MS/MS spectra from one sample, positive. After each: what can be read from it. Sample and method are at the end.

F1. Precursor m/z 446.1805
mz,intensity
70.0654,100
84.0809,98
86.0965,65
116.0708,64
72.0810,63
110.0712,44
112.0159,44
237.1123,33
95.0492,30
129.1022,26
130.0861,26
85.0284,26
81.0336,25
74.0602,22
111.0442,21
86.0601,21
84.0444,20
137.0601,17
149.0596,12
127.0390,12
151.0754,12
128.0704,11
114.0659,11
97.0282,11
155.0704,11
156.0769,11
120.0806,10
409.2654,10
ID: Low-mass fragments fit 120.0806 C8H10N+, 116.0708 C5H10NO2+, 114.0659 C4H8N3O+, 86.0965 C5H12N+, 86.0601 C4H8NO+, 85.0284 C4H5O2+, 84.0809 C5H10N+, 84.0444 C4H6NO+, 74.0602 C3H8NO+, 72.0810 C4H10N+, 70.0654 C4H8N+. Commonly read as 86.0965 (leucine or isoleucine immonium), 84.0809 (lysine or pipecolate immonium), 84.0444 (glutamate or glutamine fragment), though other structures fit. Retention 102 s.

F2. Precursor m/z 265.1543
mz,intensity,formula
72.0811,100,C4H10N+
122.0713,32,
135.0917,20,C8H11N2+
120.0807,18,C8H10N+
84.0809,16,C5H10N+
166.0862,15,C9H12NO2+ loss of C5H9NO
70.0655,14,C4H8N+
116.0706,13,C5H10NO2+
265.1548,13,precursor
121.0842,8,
247.0713,8,
144.0479,7,
55.0549,6,C4H7+
86.0965,6,C5H12N+
73.0845,5,
221.0562,5,
117.0738,3,
110.0714,3,
102.0911,3,
130.0862,3,
ID: Likely Valylphenylalanine, CC(C)C(N)C(=O)NC(Cc1ccccc1)C(=O)O or a close isomer (C14H20N2O3, [M+H]+). Class: Carboxylic acids and derivatives. Retention 103 s.
Possible structures for C14H20N2O3 [M+H]+ (probability): Valylphenylalanine, CC(C)C(N)C(=O)NC(Cc1ccccc1)C(=O)O, p=0.76; not listed, p=0.24

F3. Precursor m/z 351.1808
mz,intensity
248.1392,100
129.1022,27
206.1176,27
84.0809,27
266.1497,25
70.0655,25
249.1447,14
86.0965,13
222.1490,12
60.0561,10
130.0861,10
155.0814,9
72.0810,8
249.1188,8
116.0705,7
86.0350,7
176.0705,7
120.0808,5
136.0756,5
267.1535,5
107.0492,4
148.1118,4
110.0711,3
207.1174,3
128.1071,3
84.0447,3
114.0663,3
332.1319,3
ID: Formula candidates: C20H23N4O2+ (82% of fragment height). Low-mass fragments fit 116.0705 C5H10NO2+, 86.0965 C5H12N+, 84.0809 C5H10N+, 72.0810 C4H10N+, 70.0655 C4H8N+. Commonly read as 84.0809 (lysine or pipecolate immonium), 70.0655 (proline immonium), though other structures fit. Retention 105 s.

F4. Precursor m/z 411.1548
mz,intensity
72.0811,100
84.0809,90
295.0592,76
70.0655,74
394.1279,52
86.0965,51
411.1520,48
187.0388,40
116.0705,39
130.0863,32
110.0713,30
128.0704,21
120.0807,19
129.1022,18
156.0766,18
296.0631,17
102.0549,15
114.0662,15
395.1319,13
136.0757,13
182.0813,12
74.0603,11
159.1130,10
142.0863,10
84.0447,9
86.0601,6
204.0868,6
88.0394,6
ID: Formula candidates: C14H27N4O8S+ (93% of fragment height). Mass differences fit NH3 to 394.1279. Low-mass fragments fit 120.0807 C8H10N+, 116.0705 C5H10NO2+, 102.0549 C4H8NO2+, 88.0394 C3H6NO2+, 86.0965 C5H12N+, 86.0601 C4H8NO+, 84.0809 C5H10N+, 84.0447 C4H6NO+, 74.0603 C3H8NO+, 72.0811 C4H10N+, 70.0655 C4H8N+. Commonly read as 120.0807 (phenylalanine immonium), 86.0965 (leucine or isoleucine immonium), 84.0809 (lysine or pipecolate immonium), though other structures fit. Retention 107 s.

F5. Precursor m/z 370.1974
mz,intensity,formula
370.1973,100,precursor
324.1915,45,C16H26N3O4+ loss of CH2O2
84.0809,37,C5H10N+
70.0655,37,C4H8N+
110.0713,26,C5H8N3+
86.0965,24,C5H12N+
116.0707,21,C5H10NO2+
323.1236,15,
72.0811,14,C4H10N+
130.0862,12,C6H12NO2+
325.1947,11,
95.0604,9,C5H7N2+
129.1021,7,C6H13N2O+
84.0445,6,C4H6NO+
164.0707,6,C9H10NO2+
136.0757,6,C8H10NO+
128.0703,5,C6H10NO2+
209.1287,5,C11H17N2O2+
182.0808,5,C9H12NO3+
156.0770,5,C6H10N3O2+
147.1130,3,C6H15N2O2+
167.1184,3,C9H15N2O+
114.0663,3,C4H8N3O+
215.1393,3,C10H19N2O3+
82.0653,2,C5H8N+
60.0448,2,C2H6NO+
102.0550,2,C4H8NO2+
188.0708,2,C11H10NO2+
ID: C17H28N3O6+; most likely C17H27N3O6 as [M+H]+. No structure assigned. A better scan would help confirm this. Retention 105 s.
Possible structures for C17H27N3O6 [M+H]+ (probability): O=C(O)CCCCCCCCC(O)C(=O)NC(Cc1cnc[nH]1)C(=O)O (in silico), p=0.06; O=C(O)CCCCCCCC(O)CC(=O)NC(Cc1cnc[nH]1)C(=O)O (in silico), p=0.04; not listed, p=0.90

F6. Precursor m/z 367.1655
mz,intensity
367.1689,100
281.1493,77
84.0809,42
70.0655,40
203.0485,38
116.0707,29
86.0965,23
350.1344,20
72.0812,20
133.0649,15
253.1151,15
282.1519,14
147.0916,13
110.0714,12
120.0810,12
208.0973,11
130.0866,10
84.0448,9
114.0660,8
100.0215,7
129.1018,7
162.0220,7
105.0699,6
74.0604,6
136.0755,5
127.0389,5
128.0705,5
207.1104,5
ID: Low-mass fragments fit 147.0916 C9H11N2+, 130.0866 C6H12NO2+, 120.0810 C8H10N+, 116.0707 C5H10NO2+, 105.0699 C8H9+, 86.0965 C5H12N+, 84.0809 C5H10N+, 84.0448 C4H6NO+, 74.0604 C3H8NO+, 72.0812 C4H10N+, 70.0655 C4H8N+. Commonly read as 120.0810 (phenylalanine immonium), 86.0965 (leucine or isoleucine immonium), 84.0809 (lysine or pipecolate immonium), though other structures fit. Retention 103 s.

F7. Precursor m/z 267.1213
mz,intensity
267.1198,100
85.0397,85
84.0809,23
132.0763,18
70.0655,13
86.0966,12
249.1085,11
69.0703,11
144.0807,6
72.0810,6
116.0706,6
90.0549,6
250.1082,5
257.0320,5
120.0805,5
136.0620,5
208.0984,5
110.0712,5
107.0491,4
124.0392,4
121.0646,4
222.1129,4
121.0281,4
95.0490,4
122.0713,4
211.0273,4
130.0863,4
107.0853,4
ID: Formula candidates: C10H15N6O3+ (89% of fragment height). Low-mass fragments fit 144.0807 C10H10N+, 120.0805 C8H10N+, 116.0706 C5H10NO2+, 90.0549 C3H8NO2+, 86.0966 C5H12N+, 85.0397 C3H5N2O+, 84.0809 C5H10N+, 72.0810 C4H10N+, 70.0655 C4H8N+, 69.0703 C5H9+. Commonly read as 84.0809 (lysine or pipecolate immonium), 70.0655 (proline immonium), though other structures fit. Retention 107 s.

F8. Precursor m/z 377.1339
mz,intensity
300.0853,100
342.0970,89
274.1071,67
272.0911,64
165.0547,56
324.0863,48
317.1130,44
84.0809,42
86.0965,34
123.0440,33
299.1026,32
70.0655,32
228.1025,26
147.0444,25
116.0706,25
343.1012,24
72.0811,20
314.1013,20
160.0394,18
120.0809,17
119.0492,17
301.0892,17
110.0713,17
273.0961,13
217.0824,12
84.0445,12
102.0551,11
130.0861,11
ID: Formula candidates: C18H21N2O7+ (96% of fragment height). Mass differences fit H2O + NH3 to 342.0970, C2H4O2 to 317.1130. Low-mass fragments fit 120.0809 C8H10N+, 116.0706 C5H10NO2+, 102.0551 C4H8NO2+, 86.0965 C5H12N+, 84.0809 C5H10N+, 84.0445 C4H6NO+, 72.0811 C4H10N+, 70.0655 C4H8N+. Commonly read as 120.0809 (phenylalanine immonium), 86.0965 (leucine or isoleucine immonium), 84.0809 (lysine or pipecolate immonium), though other structures fit. Retention 101 s.

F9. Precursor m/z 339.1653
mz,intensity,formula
180.0769,100,
84.0809,84,C5H10N+
70.0655,76,C4H8N+
86.0965,46,C5H12N+
116.0708,36,C5H10NO2+
72.0812,32,C4H10N+
162.0551,31,C9H8NO2+
110.0713,29,
279.1335,29,
177.0538,21,C10H9O3+
130.0861,20,C6H12NO2+
120.0808,20,C8H10N+
322.1750,17,
154.0862,15,C8H12NO2+
130.0650,15,C9H8N+
84.0444,15,C4H6NO+
98.0964,14,C6H12N+
123.0440,14,C7H7O2+
111.0437,13,C6H7O2+
74.0603,13,C3H8NO+
112.1121,12,C7H14N+
107.0492,12,C7H7O+
114.0660,12,
138.1276,12,C9H16N+
136.0756,12,C8H10NO+
182.0813,11,
294.2423,11,
209.0914,11,C10H13N2O3+
ID: Ion formula probably C18H24N2NaO3+. This ion alone may not settle the call. Retention 104 s.

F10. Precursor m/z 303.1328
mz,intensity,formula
285.1227,100,C16H17N2O3+ loss of H2O
303.1332,83,precursor
144.1019,71,C7H14NO2+
195.0915,66,C13H11N2+
84.0810,46,C5H10N+
70.0655,44,C4H8N+
86.0966,43,C5H12N+
72.0810,24,C4H10N+
98.0965,22,C6H12N+
286.1294,16,C16H18N2O3+•
143.1180,15,
194.1176,15,C11H16NO2+
130.0863,14,C6H12NO2+
116.0703,14,C5H10NO2+
258.1332,13,
196.0951,13,
207.0915,10,C14H11N2+ loss of C2H8O4
120.0807,10,C8H10N+
157.1339,9,
137.0596,8,C8H9O2+
285.0887,8,
84.0442,8,C4H6NO+
110.0711,8,
68.0498,8,C4H6N+
132.1018,8,C6H14NO2+
97.0283,8,C5H5O2+
114.0911,7,C6H12NO+
212.1281,7,
ID: Ion formula probably C16H19N2O4+. A better scan would help confirm this. Retention 103 s.

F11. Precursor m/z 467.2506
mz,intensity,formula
467.2501,100,precursor
362.2075,19,C19H28N3O4+
318.2173,8,C18H28N3O2+
191.1180,7,C11H15N2O+
425.2393,7,C20H33N4O6+ loss of C2H2O
84.0809,6,C5H10N+
86.0965,4,C5H12N+
70.0655,4,C4H8N+
363.2110,4,
423.2607,3,C21H35N4O5+ loss of CO2
296.1603,3,C14H22N3O4+
380.2178,3,C19H30N3O5+ loss of C3H5NO2
252.1704,2,C13H22N3O2+
110.0965,2,C7H12N+
130.0863,2,C6H12NO2+
320.1966,2,C17H26N3O3+
193.1340,2,C11H17N2O+
201.1238,2,C9H17N2O3+
116.0706,2,C5H10NO2+
275.1742,1,C16H23N2O2+
426.2408,1,
128.1070,1,C7H14NO+
379.2746,1,
449.2409,1,C22H33N4O6+ loss of H2O
72.0810,1,C4H10N+
120.0811,1,C8H10N+
155.1178,1,C8H15N2O+
381.2560,1,
ID: Ion formula probably C22H35N4O7+. Retention 104 s.
Possible structures for C22H34N4O7 [M+H]+ (probability): CC(=O)NC(CCCCN=c1ccn(CCCCC(NC(C)=O)C(=O)O)c(C)c1O)C(=O)O, p=0.23; not listed, p=0.77

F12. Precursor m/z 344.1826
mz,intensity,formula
132.0655,100,C5H10NO3+
86.0965,93,C5H12N+
84.0809,48,C5H10N+
159.1130,28,C7H15N2O2+
116.0707,22,C5H10NO2+
142.0863,21,C7H12NO2+
70.0655,20,C4H8N+
98.0965,19,C6H12N+
86.0602,15,C4H8NO+
130.0864,13,C6H12NO2+
72.0811,10,C4H10N+
136.0759,10,C8H10NO+
128.0706,9,C6H10NO2+
89.0598,7,C4H9O2+
186.1238,6,C8H16N3O2+
133.0692,5,
133.0857,5,
129.1020,4,C6H13N2O+
87.0997,4,
74.0603,4,C3H8NO+
110.0715,4,
213.1235,3,
327.2010,3,
201.1234,2,
69.0702,2,
195.0396,2,
169.0976,2,
84.0447,2,
ID: C15H26N3O6+; most likely C15H25N3O6 as [M+H]+. No structure assigned. A better scan would help confirm this. Retention 104 s.

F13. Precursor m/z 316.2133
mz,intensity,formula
102.0913,100,C5H12NO+
316.2123,38,precursor
84.0809,38,C5H10N+
123.1169,23,C9H15+
86.0965,22,C5H12N+
70.0655,22,C4H8N+
72.0811,21,C4H10N+
116.0707,18,C5H10NO2+
299.1018,14,
130.0865,10,C6H12NO2+
180.0655,10,
81.0701,7,C6H9+
142.0862,7,C7H12NO2+
110.0716,6,
62.0606,6,C2H8NO+
114.0664,6,
121.0648,6,C8H9O+
129.1025,6,
128.1069,5,C7H14NO+
103.0948,5,
115.0393,5,C5H7O3+
201.1237,5,
173.1289,5,
188.0710,5,
255.0657,5,
88.0394,4,C3H6NO2+
120.0807,4,C8H10N+
98.0599,3,
ID: Ion formula probably C16H30NO5+. A better scan would help confirm this. Retention 105 s.

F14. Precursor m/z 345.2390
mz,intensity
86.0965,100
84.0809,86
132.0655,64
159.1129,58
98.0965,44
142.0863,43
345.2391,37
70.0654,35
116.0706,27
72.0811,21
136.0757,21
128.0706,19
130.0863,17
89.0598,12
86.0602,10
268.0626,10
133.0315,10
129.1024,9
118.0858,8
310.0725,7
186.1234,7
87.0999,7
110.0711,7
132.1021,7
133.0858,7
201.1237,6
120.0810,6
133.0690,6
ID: Formula candidates: C17H33N2O5+ (88% of fragment height). Low-mass fragments fit 132.1021 C6H14NO2+, 132.0655 C5H10NO3+, 120.0810 C8H10N+, 118.0858 C5H12NO2+, 116.0706 C5H10NO2+, 98.0965 C6H12N+, 89.0598 C4H9O2+, 86.0965 C5H12N+, 86.0602 C4H8NO+, 84.0809 C5H10N+, 72.0811 C4H10N+, 70.0654 C4H8N+. Commonly read as 86.0965 (leucine or isoleucine immonium), 84.0809 (lysine or pipecolate immonium), 70.0654 (proline immonium), though other structures fit. Retention 105 s.

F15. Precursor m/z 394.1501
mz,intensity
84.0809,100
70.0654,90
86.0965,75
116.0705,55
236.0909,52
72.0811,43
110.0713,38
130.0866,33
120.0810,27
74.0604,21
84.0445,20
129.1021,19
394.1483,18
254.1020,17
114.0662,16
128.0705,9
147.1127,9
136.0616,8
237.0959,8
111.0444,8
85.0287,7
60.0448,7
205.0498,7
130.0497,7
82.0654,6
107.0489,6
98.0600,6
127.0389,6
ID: Formula candidates: C20H20N5O4+ (97% of fragment height). Low-mass fragments fit 147.1127 C6H15N2O2+, 130.0866 C6H12NO2+, 130.0497 C5H8NO3+, 120.0810 C8H10N+, 116.0705 C5H10NO2+, 111.0444 C6H7O2+, 86.0965 C5H12N+, 85.0287 C4H5O2+, 84.0809 C5H10N+, 84.0445 C4H6NO+, 82.0654 C5H8N+, 74.0604 C3H8NO+, 72.0811 C4H10N+, 70.0654 C4H8N+, 60.0448 C2H6NO+. Commonly read as 120.0810 (phenylalanine immonium), 86.0965 (leucine or isoleucine immonium), 84.0809 (lysine or pipecolate immonium), though other structures fit. Retention 103 s.

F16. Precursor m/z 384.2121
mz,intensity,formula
384.2123,100,precursor
70.0655,73,C4H8N+
84.0810,66,C5H10N+
86.0966,59,C5H12N+
116.0706,51,C5H10NO2+
72.0811,42,C4H10N+
110.0714,41,C5H8N3+
338.2081,31,C17H28N3O4+ loss of CH2O2
130.0862,26,C6H12NO2+
233.0924,25,
84.0445,20,C4H6NO+
156.0771,18,C6H10N3O2+
101.0711,18,C4H9N2O+
173.0927,16,C7H13N2O3+
129.1026,15,C6H13N2O+
95.0605,15,C5H7N2+
165.0549,14,C9H9O3+
140.0694,13,
252.1495,12,C16H18N3+
136.0757,11,C8H10NO+
114.0916,11,C6H12NO+
128.0704,7,C6H10NO2+
182.0816,7,C9H12NO3+
166.0859,6,C9H12NO2+
60.0450,6,C2H6NO+
120.0808,6,C8H10N+
132.0657,6,C5H10NO3+
280.1441,6,C17H18N3O+
ID: Tentatively CCCNC(=O)C1OC1C(=O)NC(C(=O)N1CCCC1C(=O)O)C(C)CC or a related isomer (C18H29N3O6, [M+H]+). Retention 103 s.
Possible structures for C18H29N3O6 [M+H]+ (probability): CCCNC(=O)C1OC1C(=O)NC(C(=O)N1CCCC1C(=O)O)C(C)CC, p=0.46; not listed, p=0.54

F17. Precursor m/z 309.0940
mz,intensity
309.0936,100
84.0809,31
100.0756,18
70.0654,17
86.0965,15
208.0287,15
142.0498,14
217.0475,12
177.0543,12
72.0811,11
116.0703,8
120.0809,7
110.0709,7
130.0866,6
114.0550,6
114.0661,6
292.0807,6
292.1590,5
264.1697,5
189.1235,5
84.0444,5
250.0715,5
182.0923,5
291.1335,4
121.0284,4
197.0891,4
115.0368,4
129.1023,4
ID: Formula candidates: C11H13N6O5+ (79% of fragment height). Low-mass fragments fit 142.0498 C6H8NO3+, 120.0809 C8H10N+, 116.0703 C5H10NO2+, 114.0550 C5H8NO2+, 110.0709 C5H8N3+, 86.0965 C5H12N+, 84.0809 C5H10N+, 84.0444 C4H6NO+, 72.0811 C4H10N+, 70.0654 C4H8N+. Commonly read as 120.0809 (phenylalanine immonium), 110.0709 (histidine immonium), 86.0965 (leucine or isoleucine immonium), though other structures fit. Retention 106 s.

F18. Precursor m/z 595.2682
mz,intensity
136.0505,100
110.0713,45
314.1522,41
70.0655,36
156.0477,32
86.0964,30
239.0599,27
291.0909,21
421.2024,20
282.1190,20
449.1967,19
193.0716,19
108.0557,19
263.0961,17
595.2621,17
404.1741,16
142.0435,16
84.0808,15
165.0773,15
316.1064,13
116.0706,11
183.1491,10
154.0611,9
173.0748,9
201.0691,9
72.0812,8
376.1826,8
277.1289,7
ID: Low-mass fragments fit 116.0706 C5H10NO2+, 86.0964 C5H12N+, 84.0808 C5H10N+, 72.0812 C4H10N+, 70.0655 C4H8N+. Commonly read as 86.0964 (leucine or isoleucine immonium), 70.0655 (proline immonium), though other structures fit. Retention 106 s.

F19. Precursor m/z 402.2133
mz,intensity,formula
202.1073,100,C9H16NO4+
402.2122,43,precursor
70.0655,38,C4H8N+
86.0966,31,C5H12N+
123.1169,29,C9H15+
84.0810,27,C5H10N+
145.0497,22,C6H9O4+
72.0811,19,C4H10N+
116.0707,18,C5H10NO2+
110.0714,11,
203.1111,11,
81.0701,8,C6H9+
120.0812,8,C8H10N+
130.0864,7,C6H12NO2+
84.0445,6,C4H6NO+
156.0770,5,
162.0762,5,C6H12NO4+
129.1022,5,
102.0915,5,C5H12NO+
112.0869,5,
88.0392,4,
228.1213,3,
86.0600,3,
127.0389,3,
355.2065,3,
102.0550,3,
244.1294,3,
114.0661,3,
ID: C19H32NO8+; most likely C19H31NO8 as [M+H]+. No structure assigned. Class: Carboxylic acids and derivatives. A better scan would help confirm this. Retention 101 s.
Possible structures for C19H31NO8 [M+H]+ (probability): CC1(C)CC(OC(=O)CCC(=O)O)CC(C)(C)N1CCOC(=O)CCC(=O)O (in silico), p=0.18; not listed, p=0.82

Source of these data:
Species: Mus musculus
Acquired on: Q Exactive
Preparation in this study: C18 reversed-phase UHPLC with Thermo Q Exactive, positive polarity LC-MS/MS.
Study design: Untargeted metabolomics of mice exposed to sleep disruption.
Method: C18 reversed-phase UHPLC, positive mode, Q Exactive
Strain: C57BL/6N
Treatment: sleep disruption (group not specified)
Title: ONR MouseStudy
